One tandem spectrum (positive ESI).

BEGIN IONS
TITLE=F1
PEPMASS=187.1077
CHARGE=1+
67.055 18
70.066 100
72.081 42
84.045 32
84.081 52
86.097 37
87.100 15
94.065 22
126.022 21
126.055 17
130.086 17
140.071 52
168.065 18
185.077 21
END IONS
The ion is C8H15N2O3+. Observed at 22 s.
Chance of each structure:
  pyridoxine, Cc1ncc(CO)c(CO)c1O as [M+NH4]+: 0.28
  Alanyl-proline, CC(N)C(=O)N1CCCC1C(=O)O as [M+H]+: 0.04
  something else: 0.68
Peaks:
  m/z 67.055 C5H7+
  m/z 70.066 C4H8N+
  m/z 72.081 C4H10N+
  m/z 84.045 C4H6NO+
  m/z 84.081 C5H10N+
  m/z 86.097 C5H12N+
  m/z 94.065 C6H8N+
  m/z 126.055 C6H8NO2+
  m/z 130.086 C6H12NO2+
  m/z 140.071 C7H10NO2+

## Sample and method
Source: Mus musculus
Acquired on: Q Exactive Plus
Sample: strain: C3H/HeJ; material: oesophagus; method: C8 column, positive mode, Q Exactive Plus; time: 17 days after infection; treatment: infected, benznidazole; health: acute Chagas disease
Dataset: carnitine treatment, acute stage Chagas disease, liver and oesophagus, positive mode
